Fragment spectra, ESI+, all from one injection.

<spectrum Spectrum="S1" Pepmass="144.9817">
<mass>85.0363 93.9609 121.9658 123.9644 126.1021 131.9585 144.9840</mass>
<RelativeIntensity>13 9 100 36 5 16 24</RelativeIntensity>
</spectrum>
Reads as inorganic or metal-containing ion. Confidence 0.80. RT = 463 s

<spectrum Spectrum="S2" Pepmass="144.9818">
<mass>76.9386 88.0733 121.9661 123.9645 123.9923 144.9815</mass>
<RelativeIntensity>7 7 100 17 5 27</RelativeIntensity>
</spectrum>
Tentative composition C2H7ClO3P+. Much of the strong signal is not assigned to this ion. RT = 466 s

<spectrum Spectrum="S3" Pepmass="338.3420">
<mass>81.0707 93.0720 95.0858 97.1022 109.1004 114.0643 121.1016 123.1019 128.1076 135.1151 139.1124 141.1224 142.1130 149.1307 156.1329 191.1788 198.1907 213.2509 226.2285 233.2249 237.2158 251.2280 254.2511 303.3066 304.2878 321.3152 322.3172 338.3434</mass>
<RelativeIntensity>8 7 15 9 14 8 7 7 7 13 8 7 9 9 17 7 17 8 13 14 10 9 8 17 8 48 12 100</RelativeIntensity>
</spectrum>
Tentative composition C22H44NO+. RT = 470 s

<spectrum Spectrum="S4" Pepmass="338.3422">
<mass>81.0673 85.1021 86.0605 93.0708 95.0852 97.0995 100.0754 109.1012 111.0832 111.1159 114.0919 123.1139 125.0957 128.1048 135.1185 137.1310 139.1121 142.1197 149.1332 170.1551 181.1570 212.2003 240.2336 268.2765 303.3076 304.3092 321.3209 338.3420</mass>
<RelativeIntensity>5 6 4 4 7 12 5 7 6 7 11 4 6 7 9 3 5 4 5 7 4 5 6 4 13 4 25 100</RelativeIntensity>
<ion>"" "C6H13+" "C4H8NO+" "C7H9+" "C7H11+" "C7H13+" "C5H10NO+" "C8H13+" "" "C8H15+" "C6H12NO+" "" "C8H13O+" "" "" "C10H17+" "C9H15O+" "" "C11H17+" "C10H20NO+" "C12H21O+" "C13H26NO+" "C15H30NO+ loss of C7H14" "" "" "" "" "precursor"</ion>
</spectrum>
The ion is C22H44NO+. Confidence 0.96. RT = 470 s

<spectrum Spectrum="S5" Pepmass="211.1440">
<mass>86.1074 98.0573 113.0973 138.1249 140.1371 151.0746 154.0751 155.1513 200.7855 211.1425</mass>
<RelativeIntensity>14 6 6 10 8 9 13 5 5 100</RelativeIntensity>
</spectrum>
Tentatively Cyclo(proline-leucine), CC(C)CC1NC(=O)C2CCCN2C1=O or a related isomer (C11H18N2O2, [M+H]+). RT = 471 s

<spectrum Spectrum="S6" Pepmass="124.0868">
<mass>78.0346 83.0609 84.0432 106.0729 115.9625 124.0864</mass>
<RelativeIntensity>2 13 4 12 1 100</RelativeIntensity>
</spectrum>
The ion is C6H10N3+. A better scan would help confirm this. RT = 482 s

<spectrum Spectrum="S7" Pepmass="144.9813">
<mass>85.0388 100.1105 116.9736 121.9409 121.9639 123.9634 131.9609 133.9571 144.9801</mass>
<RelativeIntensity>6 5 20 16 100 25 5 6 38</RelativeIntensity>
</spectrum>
Reads as inorganic or metal-containing ion. Confidence 0.80. RT = 496 s

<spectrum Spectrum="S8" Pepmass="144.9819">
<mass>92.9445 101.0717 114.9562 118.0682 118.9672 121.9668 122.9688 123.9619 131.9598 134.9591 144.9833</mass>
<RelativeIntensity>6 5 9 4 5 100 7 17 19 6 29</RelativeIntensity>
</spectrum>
Reads as inorganic or metal-containing ion. Confidence 0.80. RT = 497 s

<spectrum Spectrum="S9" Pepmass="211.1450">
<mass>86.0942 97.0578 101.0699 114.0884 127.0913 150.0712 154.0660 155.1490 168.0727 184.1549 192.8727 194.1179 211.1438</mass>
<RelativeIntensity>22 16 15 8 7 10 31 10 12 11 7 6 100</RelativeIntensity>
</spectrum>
The ion is C11H19N2O2+. A better scan would help confirm this. RT = 501 s

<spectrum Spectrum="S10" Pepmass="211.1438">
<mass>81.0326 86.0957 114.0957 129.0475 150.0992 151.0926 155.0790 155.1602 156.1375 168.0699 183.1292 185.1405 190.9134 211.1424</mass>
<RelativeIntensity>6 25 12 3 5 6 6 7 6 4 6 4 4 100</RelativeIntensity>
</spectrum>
The ion is C11H19N2O2+. A better scan would help confirm this. RT = 502 s

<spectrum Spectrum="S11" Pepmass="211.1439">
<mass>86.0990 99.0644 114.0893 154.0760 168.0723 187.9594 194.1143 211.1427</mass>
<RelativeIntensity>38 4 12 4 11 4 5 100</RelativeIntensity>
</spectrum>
Tentative composition C11H19N2O2+. RT = 502 s

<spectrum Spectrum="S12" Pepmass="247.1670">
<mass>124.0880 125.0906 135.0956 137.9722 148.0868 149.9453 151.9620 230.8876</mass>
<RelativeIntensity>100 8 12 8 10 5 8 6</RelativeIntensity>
<ion>"C6H10N3+" "" "" "" "C8H10N3+ loss of C4H9N3" "" "" ""</ion>
</spectrum>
The ion is C12H19N6+. A better scan would help confirm this. Confidence 0.92. RT = 518 s

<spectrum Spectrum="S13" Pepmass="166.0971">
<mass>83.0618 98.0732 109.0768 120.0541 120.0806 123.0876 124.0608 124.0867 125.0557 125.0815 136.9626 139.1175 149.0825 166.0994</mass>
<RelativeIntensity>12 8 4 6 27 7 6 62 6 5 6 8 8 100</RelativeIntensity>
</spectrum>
Precursor loses C2H2O to 124.0867, C2H6O to 120.0541. By mass alone: 109.0768 C6H9N2+, 83.0618 C4H7N2+. Ranked ion formulas (unconfirmed): C8H12N3O+ (score 0.46, explains 58%). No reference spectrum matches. RT = 519 s

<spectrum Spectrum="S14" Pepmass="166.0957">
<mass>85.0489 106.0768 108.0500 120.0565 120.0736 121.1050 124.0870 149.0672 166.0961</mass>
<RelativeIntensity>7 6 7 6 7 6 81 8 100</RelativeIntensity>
<ion>"" "" "" "" "" "" "C6H10N3+ loss of C2H2O" "" "precursor"</ion>
</spectrum>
C8H12N3O+; most likely C8H11N3O as [M+H]+. No structure assigned. A better scan would help confirm this. Confidence 0.76. RT = 520 s.
Structure candidates for C8H11N3O [M+H]+, most likely first: N-(4,6-dimethylpyrimidin-2-yl)acetamide, CC(=O)Nc1nc(C)cc(C)n1 (0.13); something else (0.87)

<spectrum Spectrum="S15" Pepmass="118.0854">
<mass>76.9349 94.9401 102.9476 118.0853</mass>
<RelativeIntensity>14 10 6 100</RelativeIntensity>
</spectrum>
The ion is C5H12NO2+. A better scan would help confirm this. RT = 521 s

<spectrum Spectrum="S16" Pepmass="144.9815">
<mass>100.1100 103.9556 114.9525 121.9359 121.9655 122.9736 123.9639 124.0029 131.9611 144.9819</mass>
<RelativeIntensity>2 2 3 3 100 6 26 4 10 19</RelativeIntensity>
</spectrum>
Reads as inorganic or metal-containing ion. Confidence 0.80. RT = 529 s

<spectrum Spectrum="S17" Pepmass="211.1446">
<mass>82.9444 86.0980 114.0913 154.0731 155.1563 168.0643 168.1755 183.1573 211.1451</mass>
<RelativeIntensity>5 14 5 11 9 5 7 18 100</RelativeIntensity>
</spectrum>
The ion is C11H19N2O2+. A better scan would help confirm this. RT = 534 s

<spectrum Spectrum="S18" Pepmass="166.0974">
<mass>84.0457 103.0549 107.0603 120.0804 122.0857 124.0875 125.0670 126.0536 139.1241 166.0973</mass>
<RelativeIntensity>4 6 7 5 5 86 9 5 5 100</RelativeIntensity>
<ion>"C4H6NO+ loss of C4H6N2" "" "C6H7N2+ loss of C2H5NO" "" "" "C6H10N3+ loss of C2H2O" "" "" "" "precursor"</ion>
</spectrum>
C8H12N3O+; most likely C8H11N3O as [M+H]+. No structure assigned. Confidence 0.89. RT = 552 s.
Structure candidates for C8H11N3O [M+H]+, most likely first: N-(4,6-dimethylpyrimidin-2-yl)acetamide, CC(=O)Nc1nc(C)cc(C)n1 (0.17); N-(2,5-dimethylpyrimidin-4-yl)acetamide, CC(=O)Nc1nc(C)ncc1C (in silico) (0.03); something else (0.80)

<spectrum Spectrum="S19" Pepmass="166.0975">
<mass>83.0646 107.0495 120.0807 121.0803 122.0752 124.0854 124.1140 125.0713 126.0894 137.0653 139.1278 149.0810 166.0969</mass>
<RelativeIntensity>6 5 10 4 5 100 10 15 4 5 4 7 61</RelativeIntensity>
<ion>"" "C7H7O+ loss of CH5N3" "" "" "" "C6H10N3+ loss of C2H2O" "" "C6H9N2O+ loss of C2H3N" "" "" "" "" "precursor"</ion>
</spectrum>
C8H12N3O+; most likely C8H11N3O as [M+H]+. No structure assigned. Confidence 0.83. RT = 552 s

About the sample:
Source given for the study: Escherichia coli
Mass spectrometer: maXis 4G
Medium: tryptic soy broth
Material: culture supernatant
Extract: solid-phase extraction, methanol eluate
Dataset: AMG Bloom Attack
MassIVE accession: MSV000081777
